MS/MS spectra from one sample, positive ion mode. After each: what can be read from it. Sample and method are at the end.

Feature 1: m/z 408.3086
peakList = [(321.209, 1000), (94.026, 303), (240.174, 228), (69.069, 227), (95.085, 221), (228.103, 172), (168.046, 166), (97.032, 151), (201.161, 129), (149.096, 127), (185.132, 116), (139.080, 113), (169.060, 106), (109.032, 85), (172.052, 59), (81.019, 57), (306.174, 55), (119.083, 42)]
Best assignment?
By mass alone: 169.060 C7H9N2O3+, 149.096 C10H13O+, 95.085 C7H11+, 69.069 C5H9+. No formula scored well. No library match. RT 13.4 min.

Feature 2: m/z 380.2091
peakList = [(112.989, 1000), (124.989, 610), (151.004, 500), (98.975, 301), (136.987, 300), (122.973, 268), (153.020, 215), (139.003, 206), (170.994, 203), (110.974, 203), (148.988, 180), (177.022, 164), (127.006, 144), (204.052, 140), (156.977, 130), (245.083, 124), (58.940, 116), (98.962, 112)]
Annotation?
Reads as iron adduct ion (FeC16H38NO5+). A better scan would help confirm this. Estimated probability 0.80. RT 13.4 min.

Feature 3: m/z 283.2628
peakList = [(57.069, 1000, "C4H9+"), (69.070, 667, "C5H9+"), (83.085, 525, "C6H11+"), (121.099, 461), (81.070, 425, "C6H9+"), (79.054, 348, "C6H7+"), (155.065, 221), (43.053, 209), (71.086, 208, "C5H11+"), (55.055, 204, "C4H7+"), (191.182, 186), (121.901, 134), (107.084, 118), (57.032, 115), (209.186, 102), (177.162, 97), (111.117, 95, "C8H15+ (C10H20O2 lost)"), (64.977, 91)]
Identity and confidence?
Tentatively the lipid FA 18:1 (C18H34O2, [M+H]+). Estimated probability 0.58. RT 13.4 min.

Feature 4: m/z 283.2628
peakList = [(55.054, 1000, "C4H7+"), (41.038, 675, "C3H5+"), (57.069, 458, "C4H9+"), (81.070, 355, "C6H9+"), (69.071, 326, "C5H9+"), (198.128, 315), (83.048, 244), (97.068, 146), (71.083, 88), (53.038, 83, "C4H5+"), (79.044, 80), (194.246, 66), (67.053, 53, "C5H7+"), (43.053, 42), (42.052, 37), (95.086, 28), (182.839, 27), (81.100, 20)]
Identity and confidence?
C18H35O2+; most likely C18H34O2 as [M+H]+. No structure assigned. Estimated probability 0.79. RT 13.4 min.

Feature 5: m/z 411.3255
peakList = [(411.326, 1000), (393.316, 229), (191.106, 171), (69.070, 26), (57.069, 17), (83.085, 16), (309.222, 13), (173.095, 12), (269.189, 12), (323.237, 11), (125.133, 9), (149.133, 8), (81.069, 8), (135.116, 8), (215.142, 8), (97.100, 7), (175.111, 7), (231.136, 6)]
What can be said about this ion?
C28H43O2+; most likely C28H42O2 as [M+H]+. No structure assigned. RT 13.5 min.

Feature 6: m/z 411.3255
peakList = [(173.096, 1000, "C12H13O+"), (191.106, 301, "C12H15O2+"), (69.070, 291, "C5H9+"), (175.112, 159, "C12H15O+"), (145.100, 112, "C11H13+"), (158.072, 103, "C11H10O+•"), (147.080, 65, "C10H11O+"), (41.038, 61, "C3H5+"), (149.096, 58, "C10H13O+"), (107.084, 54, "C8H11+"), (83.085, 54, "C6H11+"), (119.084, 53), (121.101, 49, "C9H13+"), (81.070, 48, "C6H9+"), (57.069, 47, "C4H9+"), (187.111, 47, "C13H15O+"), (213.127, 42, "C15H17O+ (C13H26O lost)"), (43.017, 41, "C2H3O+")]
Annotation?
C28H43O2+; most likely C28H42O2 as [M+H]+. No structure assigned. Estimated probability 0.90. RT 13.5 min.
Possible structures (probability): CC(C)C(C)C=CC(C)C1CCC2C3=C(CCC21C)C1(C)CCC(O)CC1=CC3=O as [M+H]+, p=38%; Ergosterol peroxide, CC(C)C(C)C=CC(C)C1CCC2C1(C)CCC1C23C=CC2(CC(O)CCC12C)OO3 as [M+H-H2O]+, p=5%; other, p=57%

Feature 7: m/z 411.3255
peakList = [(173.096, 1000, "C12H13O+"), (69.070, 351, "C5H9+"), (175.112, 195, "C12H15O+"), (145.101, 178, "C11H13+"), (191.107, 177, "C12H15O2+"), (55.054, 173, "C4H7+"), (163.111, 134, "C11H15O+"), (158.072, 111, "C11H10O+•"), (119.085, 102, "C9H11+"), (43.018, 98, "C2H3O+"), (121.101, 96, "C9H13+"), (81.070, 85, "C6H9+"), (41.038, 71, "C3H5+"), (145.066, 69), (107.085, 59, "C8H11+"), (57.070, 57, "C4H9+"), (85.103, 55), (201.125, 52)]
Identity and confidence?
C28H43O2+; most likely C28H42O2 as [M+H]+. No structure assigned. Class: Steroids and steroid derivatives. Estimated probability 0.88. RT 13.5 min.
Possible structures (probability): CC(C)C(C)C=CC(C)C1CCC2C3=C(CCC21C)C1(C)CCC(O)CC1=CC3=O as [M+H]+, p=38%; Ergosterol peroxide, CC(C)C(C)C=CC(C)C1CCC2C1(C)CCC1C23C=CC2(CC(O)CCC12C)OO3 as [M+H-H2O]+, p=5%; other, p=57%

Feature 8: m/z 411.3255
peakList = [(411.326, 1000, "C28H43O2+ precursor"), (393.314, 307, "C28H41O+ (H2O lost)"), (191.107, 213, "C12H15O2+"), (243.173, 37, "C17H23O+ (C11H20O lost)"), (175.109, 34), (370.203, 32), (329.180, 30), (370.270, 24), (351.860, 23), (173.095, 23, "C12H13O+"), (187.109, 18), (231.136, 17), (284.252, 12), (160.089, 11), (307.230, 11), (217.192, 10), (206.115, 8), (409.139, 8)]
Which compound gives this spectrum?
Ion formula C28H43O2+; adduct and structure open. A better scan would help confirm this. Estimated probability 0.96. RT 13.6 min.
Possible structures (probability): Ergosterol peroxide, CC(C)C(C)C=CC(C)C1CCC2C1(C)CCC1C23C=CC2(CC(O)CCC12C)OO3 as [M+H-H2O]+, p=30%; 3beta,5alpha-dihydroxyergosta-7,22-dien-6-one, CC(C)C(C)C=CC(C)C1CCC2C3=CC(=O)C4(O)CC(O)CCC4(C)C3CCC21C as [M+H-H2O]+, p=15%; cyathisterone, CC(C)C(C)C=CC(C)C1CCC2C3=CC(=O)C4CC(=O)CCC4(C)C3CCC21C as [M+H]+, p=8%; other, p=47%

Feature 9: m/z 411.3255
peakList = [(191.105, 1000, "C12H15O2+"), (393.316, 784), (69.069, 470, "C5H9+"), (173.096, 354, "C12H13O+"), (175.111, 348, "C12H15O+"), (411.323, 317, "C28H43O2+ precursor"), (57.070, 276, "C4H9+"), (213.128, 164, "C15H17O+ (C13H26O lost)"), (149.131, 123), (192.110, 115), (123.114, 115), (69.033, 114, "C4H5O+"), (394.312, 112), (171.080, 108, "C12H11O+"), (323.233, 107), (257.190, 104, "C18H25O+ (C10H18O lost)"), (135.031, 99), (105.069, 92, "C8H9+")]
What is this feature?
[M+H]+ of C28H42O2; a weak lead is CC(C)C(C)C=CC(C)C1CCC2C3=C(CCC21C)C1(C)CCC(O)CC1=CC3=O or something close to it. Estimated probability 0.51. RT 13.6 min.
Possible structures (probability): CC(C)C(C)C=CC(C)C1CCC2C3=C(CCC21C)C1(C)CCC(O)CC1=CC3=O as [M+H]+, p=44%; Ergosterol peroxide, CC(C)C(C)C=CC(C)C1CCC2C1(C)CCC1C23C=CC2(CC(O)CCC12C)OO3 as [M+H-H2O]+, p=4%; other, p=52%

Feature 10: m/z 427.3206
peakList = [(69.070, 1000, "C5H9+"), (41.039, 639, "C3H5+"), (57.070, 427, "C4H9+"), (107.087, 418), (189.087, 396), (177.126, 309, "C12H17O+"), (211.147, 246, "C16H19+"), (83.084, 218), (159.115, 202), (145.064, 173, "C10H9O+"), (93.070, 148, "C7H9+"), (182.009, 129), (196.937, 123), (57.078, 115), (55.054, 105, "C4H7+"), (321.214, 101), (67.054, 97, "C5H7+"), (109.062, 65)]
Annotation?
Tentative composition C28H43O3+. Estimated probability 0.74. RT 13.6 min.

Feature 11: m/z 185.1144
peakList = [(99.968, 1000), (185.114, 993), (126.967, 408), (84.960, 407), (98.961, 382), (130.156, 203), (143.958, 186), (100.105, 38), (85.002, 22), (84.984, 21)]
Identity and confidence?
Reads as inorganic or metal-containing ion. Estimated probability 0.80. RT 13.6 min.

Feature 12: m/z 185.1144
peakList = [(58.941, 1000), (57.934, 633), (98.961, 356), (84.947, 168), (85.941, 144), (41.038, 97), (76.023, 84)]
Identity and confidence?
Reads as inorganic or metal-containing ion. Estimated probability 0.80. RT 13.6 min.

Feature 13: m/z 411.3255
peakList = [(173.096, 1000, "C12H13O+"), (158.072, 586, "C11H10O+•"), (107.084, 452, "C8H11+"), (139.006, 385), (175.123, 364), (185.097, 310), (69.070, 302, "C5H9+"), (267.165, 255), (172.991, 235), (57.069, 205, "C4H9+"), (41.039, 165, "C3H5+"), (199.111, 146, "C14H15O+"), (115.053, 108, "C9H7+"), (241.156, 97), (81.072, 90), (173.955, 62), (200.118, 60), (155.087, 41)]
What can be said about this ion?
Tentative composition C28H43O2+. Estimated probability 0.65. RT 13.6 min.

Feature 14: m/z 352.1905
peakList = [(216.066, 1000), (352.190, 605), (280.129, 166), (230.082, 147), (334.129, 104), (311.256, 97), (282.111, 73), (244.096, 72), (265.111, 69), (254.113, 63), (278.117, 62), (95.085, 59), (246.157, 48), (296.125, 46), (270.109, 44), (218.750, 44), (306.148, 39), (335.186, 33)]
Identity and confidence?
Ion formula C22H26NO3+; adduct and structure open. A better scan would help confirm this. RT 13.6 min.

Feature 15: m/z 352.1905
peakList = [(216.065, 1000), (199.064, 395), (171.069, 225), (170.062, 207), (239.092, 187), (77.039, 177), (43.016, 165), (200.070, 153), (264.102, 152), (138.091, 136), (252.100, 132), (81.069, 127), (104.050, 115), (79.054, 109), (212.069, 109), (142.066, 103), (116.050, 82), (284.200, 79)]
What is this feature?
Tentative composition C22H26NO3+. RT 13.6 min.

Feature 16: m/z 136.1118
peakList = [(120.079, 1000), (106.065, 963, "C7H8N+ (C2H6 lost)"), (77.038, 709, "C6H5+ (C3H9N lost)"), (121.088, 658, "C8H11N+•"), (53.038, 492, "C4H5+ (C5H9N lost)"), (67.052, 409), (79.053, 404, "C6H7+ (C3H7N lost)"), (51.023, 369, "C4H3+ (C5H11N lost)"), (91.054, 356, "C7H7+ (C2H7N lost)"), (55.052, 159), (105.057, 143), (78.030, 135), (40.029, 96), (91.076, 56), (106.114, 22)]
What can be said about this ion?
Ion formula C9H14N+; adduct and structure open. A better scan would help confirm this. Estimated probability 0.98. RT 13.6 min.

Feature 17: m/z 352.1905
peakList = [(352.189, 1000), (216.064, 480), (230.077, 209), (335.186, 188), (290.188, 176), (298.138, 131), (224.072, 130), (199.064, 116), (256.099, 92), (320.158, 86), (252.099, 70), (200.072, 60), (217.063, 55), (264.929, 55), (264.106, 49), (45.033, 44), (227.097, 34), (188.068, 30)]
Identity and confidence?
Ion formula C22H26NO3+; adduct and structure open. RT 13.7 min.

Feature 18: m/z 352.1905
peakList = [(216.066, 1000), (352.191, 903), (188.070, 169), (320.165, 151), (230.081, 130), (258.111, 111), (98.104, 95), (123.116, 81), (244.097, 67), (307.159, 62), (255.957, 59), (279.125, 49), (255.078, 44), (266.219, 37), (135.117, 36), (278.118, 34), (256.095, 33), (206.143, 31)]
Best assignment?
Tentative composition C22H26NO3+. RT 13.7 min.

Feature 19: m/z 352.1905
peakList = [(216.066, 1000, "C12H10NO3+ (C10H16 lost)"), (199.063, 920, "C12H9NO2+•"), (200.070, 575, "C12H10NO2+ (C10H16O lost)"), (198.054, 572, "C12H8NO2+ (C10H18O lost)"), (170.059, 559, "C11H8NO+ (C11H18O2 lost)"), (215.085, 348), (95.084, 285), (238.086, 250, "C15H12NO2+ (C7H14O lost)"), (171.066, 243), (292.128, 243), (182.094, 237, "C10H14O3+•"), (212.070, 227, "C13H10NO2+ (C9H16O lost)"), (213.077, 204), (99.006, 202), (142.067, 172), (55.054, 155, "C4H7+"), (184.072, 140), (154.065, 122, "C11H8N+ (C11H18O3 lost)")]
Which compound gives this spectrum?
Tentative composition C22H26NO3+. Estimated probability 0.81. RT 13.7 min.

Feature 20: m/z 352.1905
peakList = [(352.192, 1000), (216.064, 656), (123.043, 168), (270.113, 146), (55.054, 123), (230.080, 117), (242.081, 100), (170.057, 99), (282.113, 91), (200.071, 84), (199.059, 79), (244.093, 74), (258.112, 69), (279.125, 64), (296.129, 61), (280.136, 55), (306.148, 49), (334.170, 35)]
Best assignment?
Ion formula C22H26NO3+; adduct and structure open. RT 13.7 min.

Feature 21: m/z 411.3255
peakList = [(93.070, 1000, "C7H9+"), (173.133, 759, "C13H17+"), (41.037, 531), (55.054, 514, "C4H7+"), (69.069, 498, "C5H9+"), (57.069, 461, "C4H9+"), (97.064, 422, "C6H9O+"), (161.095, 422, "C11H13O+"), (159.080, 368, "C11H11O+"), (83.085, 327, "C6H11+"), (187.141, 301), (147.119, 283), (121.100, 278, "C9H13+"), (125.131, 272, "C9H17+"), (173.096, 268, "C12H13O+"), (97.100, 226, "C7H13+"), (107.085, 211, "C8H11+"), (103.054, 197, "C8H7+")]
Which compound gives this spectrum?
Tentative composition C28H43O2+. Estimated probability 0.84. RT 13.7 min.
Possible structures for C28H42O2 [M+H]+ (probability): 3beta-hydroxyergosta-8,14,24(28)-trien-7-one, C=C(CCC(C)C1CC=C2C3=C(CCC21C)C1(C)CCC(O)CC1CC3=O)C(C)C, p=4%; CC(C)=C(C)CCC(C)C1CCC2C3C4OC4C4=CC(=O)CCC4(C)C3CCC12C, p=4%; C=C(O)C(C)CCCC(C)C1CCC2C3=CCC4=CC(=O)CCC4(C)C3CCC21C, p=3%; other, p=89%

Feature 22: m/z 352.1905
peakList = [(216.066, 1000, "C12H10NO3+ (C10H16 lost)"), (352.191, 480, "C22H26NO3+ precursor"), (230.081, 223, "C13H12NO3+ (C9H14 lost)"), (270.110, 107), (235.131, 96), (335.189, 91), (218.155, 57), (282.106, 52), (244.098, 44), (311.953, 30), (252.135, 27), (119.083, 25), (317.333, 25), (143.069, 23), (318.184, 22), (226.083, 21)]
What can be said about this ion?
Ion formula C22H26NO3+; adduct and structure open. A better scan would help confirm this. Estimated probability 0.94. RT 13.8 min.

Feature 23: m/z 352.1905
peakList = [(216.066, 1000, "C12H10NO3+ (C10H16 lost)"), (198.054, 359, "C12H8NO2+ (C10H18O lost)"), (171.066, 326), (199.063, 318, "C12H9NO2+•"), (212.068, 253), (238.087, 217), (115.053, 184, "C9H7+"), (320.183, 172), (81.069, 172, "C6H9+"), (213.079, 138, "C13H11NO2+•"), (121.102, 117, "C9H13+"), (225.080, 111), (129.069, 100), (138.063, 86), (116.048, 80, "C8H6N+"), (200.069, 74), (93.070, 72, "C7H9+"), (279.119, 64)]
What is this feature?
Tentative composition C22H26NO3+. Estimated probability 0.81. RT 13.8 min.

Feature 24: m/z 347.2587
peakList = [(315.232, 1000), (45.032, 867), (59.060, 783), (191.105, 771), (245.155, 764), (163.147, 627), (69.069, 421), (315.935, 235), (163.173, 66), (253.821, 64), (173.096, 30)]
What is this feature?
Ion formula C22H35O3+; adduct and structure open. A better scan would help confirm this. RT 13.8 min.

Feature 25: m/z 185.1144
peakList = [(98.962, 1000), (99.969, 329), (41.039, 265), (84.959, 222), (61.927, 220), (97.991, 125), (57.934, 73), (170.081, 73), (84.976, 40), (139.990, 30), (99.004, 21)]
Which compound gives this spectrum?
Reads as inorganic or metal-containing ion. Estimated probability 0.80. RT 13.8 min.

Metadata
Species: Aspergillus section Flavi
Mass spectrometer: Agilent Quadrupole Time-of-Flight LC/MS
Study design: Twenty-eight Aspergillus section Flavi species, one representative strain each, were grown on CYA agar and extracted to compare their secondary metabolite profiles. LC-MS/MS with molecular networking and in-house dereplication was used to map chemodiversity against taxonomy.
Sample metadata: extract: isopropanol:ethyl acetate (1:3) with 1% formic acid; material: agar culture plugs; time: 7 days; medium: Czapek yeast agar (CYA)
Dataset: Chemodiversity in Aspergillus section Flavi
